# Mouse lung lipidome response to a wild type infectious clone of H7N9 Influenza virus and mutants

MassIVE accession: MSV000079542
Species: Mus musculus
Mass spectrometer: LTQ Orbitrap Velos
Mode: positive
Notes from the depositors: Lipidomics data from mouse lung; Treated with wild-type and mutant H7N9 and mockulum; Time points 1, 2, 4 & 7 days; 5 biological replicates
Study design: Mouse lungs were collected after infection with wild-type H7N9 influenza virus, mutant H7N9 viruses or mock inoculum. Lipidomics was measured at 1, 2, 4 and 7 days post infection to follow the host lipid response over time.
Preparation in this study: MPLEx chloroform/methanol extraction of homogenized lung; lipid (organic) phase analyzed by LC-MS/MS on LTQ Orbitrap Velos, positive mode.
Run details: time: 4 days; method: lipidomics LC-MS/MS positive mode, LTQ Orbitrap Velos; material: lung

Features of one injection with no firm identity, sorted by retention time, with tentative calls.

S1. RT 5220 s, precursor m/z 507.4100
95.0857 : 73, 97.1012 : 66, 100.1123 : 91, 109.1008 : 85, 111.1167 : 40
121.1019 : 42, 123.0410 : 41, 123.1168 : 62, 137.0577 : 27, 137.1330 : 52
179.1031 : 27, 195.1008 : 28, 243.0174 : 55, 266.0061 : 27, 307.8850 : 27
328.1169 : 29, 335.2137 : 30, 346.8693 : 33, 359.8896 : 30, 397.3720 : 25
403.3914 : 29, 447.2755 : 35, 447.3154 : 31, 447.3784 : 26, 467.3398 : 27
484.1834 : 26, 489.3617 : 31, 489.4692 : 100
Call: Small ions: 137.1330 C10H17+, 123.1168 C9H15+, 121.1019 C9H13+, 111.1167 C8H15+, 109.1008 C8H13+, 100.1123 C6H14N+, 97.1012 C7H13+, 95.0857 C7H11+.

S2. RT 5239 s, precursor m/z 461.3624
100.1122 : 7, 149.0233 : 100 (C8H5O3+), 181.0832 : 7, 255.1202 : 14, 269.1358 : 9
387.1703 : 9, 461.3560 : 23
Call: Likely formula C29H48O4 ([M+H]+, ion C29H49O4+). Class: Benzene and substituted derivatives. This scan alone may not settle the call.
Structure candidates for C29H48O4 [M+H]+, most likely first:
  1-O-decyl 2-O-undecyl benzene-1,2-dicarboxylate, CCCCCCCCCCCOC(=O)c1ccccc1C(=O)OCCCCCCCCCC (13%)
  2-henicosoxycarbonylbenzoic acid, CCCCCCCCCCCCCCCCCCCCCOC(=O)c1ccccc1C(=O)O (8%)
  something else (79%)

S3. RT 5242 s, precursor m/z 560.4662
100.1122 : 100 (C6H14N+), 109.1014 : 8 (C8H13+), 123.0415 : 7, 134.0618 : 6, 143.1096 : 6
192.7841 : 8, 281.0102 : 7, 327.2740 : 7, 443.3893 : 5 (C30H51O2+)
Call: Tentative composition C35H62NO4+. This scan alone may not settle the call.

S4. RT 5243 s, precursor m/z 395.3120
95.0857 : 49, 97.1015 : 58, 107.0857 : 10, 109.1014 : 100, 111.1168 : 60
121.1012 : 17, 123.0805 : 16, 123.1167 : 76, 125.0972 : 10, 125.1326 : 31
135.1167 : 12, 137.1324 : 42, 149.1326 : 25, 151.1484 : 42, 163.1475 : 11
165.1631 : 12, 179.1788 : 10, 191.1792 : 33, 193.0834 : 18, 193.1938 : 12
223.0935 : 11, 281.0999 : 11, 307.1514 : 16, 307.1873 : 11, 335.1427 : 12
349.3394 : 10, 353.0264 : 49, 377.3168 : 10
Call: Small ions: 165.1631 C12H21+, 163.1475 C12H19+, 151.1484 C11H19+, 149.1326 C11H17+, 137.1324 C10H17+, 135.1167 C10H15+, 125.1326 C9H17+, 123.1167 C9H15+, 123.0805 C8H11O+, 121.1012 C9H13+, 111.1168 C8H15+, 109.1014 C8H13+, 107.0857 C8H11+, 97.1015 C7H13+, 95.0857 C7H11+.

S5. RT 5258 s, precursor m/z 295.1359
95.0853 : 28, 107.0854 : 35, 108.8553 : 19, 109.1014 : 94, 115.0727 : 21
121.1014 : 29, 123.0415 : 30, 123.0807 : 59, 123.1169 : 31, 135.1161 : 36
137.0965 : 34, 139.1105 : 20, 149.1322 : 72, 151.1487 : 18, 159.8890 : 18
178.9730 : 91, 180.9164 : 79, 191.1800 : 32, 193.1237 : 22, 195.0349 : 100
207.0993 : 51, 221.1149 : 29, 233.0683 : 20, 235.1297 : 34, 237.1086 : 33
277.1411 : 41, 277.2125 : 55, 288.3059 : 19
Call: Likely siloxane background ion. This scan alone may not settle the call.

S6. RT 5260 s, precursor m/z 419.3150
95.0862 : 5 (C7H11+), 100.1119 : 14, 109.1013 : 7 (C8H13+), 123.0417 : 10, 123.0809 : 5 (C8H11O+)
137.0570 : 8, 149.0231 : 100 (C8H5O3+), 197.0793 : 7, 271.1159 : 5, 304.9263 : 9
331.2956 : 7, 345.1528 : 5, 359.0389 : 8, 359.2050 : 6, 360.8382 : 37
361.0168 : 15, 401.3022 : 8
Call: [M+H]+ of C26H42O4; a weak lead is Diisononyl phthalate, CC(C)CCCCCCOC(=O)c1ccccc1C(=O)OCCCCCCC(C)C or something close to it.
Structure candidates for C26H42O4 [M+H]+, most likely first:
  Diisononyl phthalate, CC(C)CCCCCCOC(=O)c1ccccc1C(=O)OCCCCCCC(C)C (50%)
  something else (50%)

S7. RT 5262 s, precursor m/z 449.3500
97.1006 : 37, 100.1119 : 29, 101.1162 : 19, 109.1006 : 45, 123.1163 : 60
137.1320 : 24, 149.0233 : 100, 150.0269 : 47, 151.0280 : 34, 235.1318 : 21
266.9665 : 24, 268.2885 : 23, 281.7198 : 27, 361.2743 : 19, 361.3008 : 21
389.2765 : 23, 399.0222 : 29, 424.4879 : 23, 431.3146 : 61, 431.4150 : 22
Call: Small ions: 137.1320 C10H17+, 123.1163 C9H15+, 109.1006 C8H13+, 100.1119 C6H14N+, 97.1006 C7H13+.

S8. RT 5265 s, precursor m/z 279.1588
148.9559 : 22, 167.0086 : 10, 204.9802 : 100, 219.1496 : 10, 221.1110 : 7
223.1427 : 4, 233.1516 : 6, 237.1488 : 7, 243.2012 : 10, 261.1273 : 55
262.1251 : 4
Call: Composition C16H23O4+; not identified further. This scan alone may not settle the call. Some main peaks are unassigned, so the spectrum may be mixed.

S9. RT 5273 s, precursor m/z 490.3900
100.1122 : 100 (C6H14N+), 101.0609 : 4, 116.9667 : 7, 161.2032 : 4, 443.9273 : 5
Call: Tentative composition C30H52NO4+. This scan alone may not settle the call.
Structure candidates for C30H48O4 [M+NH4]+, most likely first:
  Hederagenin, CC1(C)CCC2(C(=O)O)CCC3(C)C(=CCC4C5(C)CCC(O)C(C)(CO)C5CCC43C)C2C1 (8%)
  Maslinic acid, CC1(C)CCC2(C(=O)O)CCC3(C)C(=CCC4C5(C)CC(O)C(O)C(C)(C)C5CCC43C)C2C1 (5%)
  Corosolic acid, CC1CCC2(C(=O)O)CCC3(C)C(=CCC4C5(C)CC(O)C(O)C(C)(C)C5CCC43C)C2C1C (4%)
  something else (83%)

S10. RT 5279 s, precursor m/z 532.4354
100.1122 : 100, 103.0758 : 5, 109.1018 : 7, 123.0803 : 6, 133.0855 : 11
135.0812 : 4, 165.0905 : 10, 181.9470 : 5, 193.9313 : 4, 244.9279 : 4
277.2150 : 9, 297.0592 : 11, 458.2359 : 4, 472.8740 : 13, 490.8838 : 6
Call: Ranked ion formulas (unconfirmed): C33H58NO4+, score 0.78. If C33H58NO4+: peaks explained: 277.2150 C18H29O2+, 165.0905 C10H13O2+, 135.0812 C9H11O+, 123.0803 C8H11O+, 109.1018 C8H13+, 103.0758 C5H11O2+, 100.1122 C6H14N+.

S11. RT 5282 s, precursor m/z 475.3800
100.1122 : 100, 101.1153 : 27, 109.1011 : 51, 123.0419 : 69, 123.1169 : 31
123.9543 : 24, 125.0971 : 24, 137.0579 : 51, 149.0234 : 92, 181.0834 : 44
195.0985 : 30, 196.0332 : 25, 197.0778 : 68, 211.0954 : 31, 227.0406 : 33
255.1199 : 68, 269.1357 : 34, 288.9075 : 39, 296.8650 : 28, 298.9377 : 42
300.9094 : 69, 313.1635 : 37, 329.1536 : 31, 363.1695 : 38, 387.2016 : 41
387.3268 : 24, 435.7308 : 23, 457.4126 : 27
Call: Small ions: 123.1169 C9H15+, 109.1011 C8H13+, 100.1122 C6H14N+.

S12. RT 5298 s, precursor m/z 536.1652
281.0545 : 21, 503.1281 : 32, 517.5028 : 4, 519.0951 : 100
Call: Likely siloxane background ion. This scan alone may not settle the call.

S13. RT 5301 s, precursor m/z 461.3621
100.1122 : 6, 149.0232 : 100 (C8H5O3+), 195.0989 : 6, 255.1195 : 14, 269.1351 : 6
329.1568 : 6, 387.1719 : 10, 461.3556 : 21
Call: Likely formula C29H48O4 ([M+H]+, ion C29H49O4+). Class: Benzene and substituted derivatives. This scan alone may not settle the call.
Structure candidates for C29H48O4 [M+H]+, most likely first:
  1-O-decyl 2-O-undecyl benzene-1,2-dicarboxylate, CCCCCCCCCCCOC(=O)c1ccccc1C(=O)OCCCCCCCCCC (13%)
  2-henicosoxycarbonylbenzoic acid, CCCCCCCCCCCCCCCCCCCCCOC(=O)c1ccccc1C(=O)O (8%)
  something else (79%)

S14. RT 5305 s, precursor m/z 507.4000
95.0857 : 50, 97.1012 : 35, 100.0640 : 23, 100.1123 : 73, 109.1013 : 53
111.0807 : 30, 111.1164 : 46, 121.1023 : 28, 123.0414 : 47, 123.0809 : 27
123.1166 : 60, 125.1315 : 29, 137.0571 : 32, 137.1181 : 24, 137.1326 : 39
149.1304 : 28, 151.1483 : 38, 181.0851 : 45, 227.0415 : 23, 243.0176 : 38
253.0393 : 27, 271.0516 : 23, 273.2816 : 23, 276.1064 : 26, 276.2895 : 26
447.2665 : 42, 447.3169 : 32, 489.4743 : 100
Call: Small ions: 151.1483 C11H19+, 137.1326 C10H17+, 123.1166 C9H15+, 123.0809 C8H11O+, 111.1164 C8H15+, 111.0807 C7H11O+, 109.1013 C8H13+, 100.1123 C6H14N+, 97.1012 C7H13+, 95.0857 C7H11+.

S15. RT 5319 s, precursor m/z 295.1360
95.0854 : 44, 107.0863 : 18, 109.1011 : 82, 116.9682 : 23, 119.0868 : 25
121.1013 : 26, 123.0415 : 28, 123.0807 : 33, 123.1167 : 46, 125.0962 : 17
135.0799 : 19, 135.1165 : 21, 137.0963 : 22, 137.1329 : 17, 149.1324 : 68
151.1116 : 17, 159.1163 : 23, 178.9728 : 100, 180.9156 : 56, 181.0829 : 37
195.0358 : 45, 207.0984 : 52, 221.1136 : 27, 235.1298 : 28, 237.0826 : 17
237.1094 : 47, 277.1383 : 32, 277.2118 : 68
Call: Likely siloxane background ion. This scan alone may not settle the call.

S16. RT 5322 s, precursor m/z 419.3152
100.1119 : 15, 109.1007 : 8 (C8H13+), 121.1018 : 5 (C9H13+), 123.0418 : 10, 123.0802 : 10 (C8H11O+)
123.1173 : 5 (C9H15+), 137.0573 : 10, 137.1319 : 5 (C10H17+), 149.0232 : 100 (C8H5O3+), 158.1366 : 4
197.0786 : 13, 213.1068 : 5, 243.8331 : 4, 255.1203 : 5, 271.1129 : 5
304.9245 : 7, 331.2968 : 8, 360.8384 : 41, 361.0168 : 22, 401.3055 : 11 (C26H41O3+ loss of H2O)
Call: [M+H]+ of C26H42O4; a weak lead is Diisononyl phthalate, CC(C)CCCCCCOC(=O)c1ccccc1C(=O)OCCCCCCC(C)C or something close to it.
Structure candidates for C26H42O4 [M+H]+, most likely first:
  Diisononyl phthalate, CC(C)CCCCCCOC(=O)c1ccccc1C(=O)OCCCCCCC(C)C (50%)
  something else (50%)

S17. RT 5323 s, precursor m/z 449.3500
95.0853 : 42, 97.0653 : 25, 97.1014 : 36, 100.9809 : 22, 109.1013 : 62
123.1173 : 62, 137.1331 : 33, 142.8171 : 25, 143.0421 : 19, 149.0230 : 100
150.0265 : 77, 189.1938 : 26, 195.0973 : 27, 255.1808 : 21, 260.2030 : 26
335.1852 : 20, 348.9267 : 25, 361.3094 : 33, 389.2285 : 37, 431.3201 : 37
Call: Small ions: 137.1331 C10H17+, 123.1173 C9H15+, 109.1013 C8H13+, 97.1014 C7H13+, 97.0653 C6H9O+, 95.0853 C7H11+.

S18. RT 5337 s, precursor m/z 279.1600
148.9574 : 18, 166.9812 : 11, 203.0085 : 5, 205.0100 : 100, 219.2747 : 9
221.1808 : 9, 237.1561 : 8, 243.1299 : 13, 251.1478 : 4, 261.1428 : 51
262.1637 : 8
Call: Tentative composition C16H23O4+. This scan alone may not settle the call. Some main peaks are unassigned, so the spectrum may be mixed.

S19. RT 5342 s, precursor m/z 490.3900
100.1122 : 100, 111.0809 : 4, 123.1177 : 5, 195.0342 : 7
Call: Small ions: 100.1122 C6H14N+. Ranked ion formulas (unconfirmed): C30H52NO4+, score 0.25.
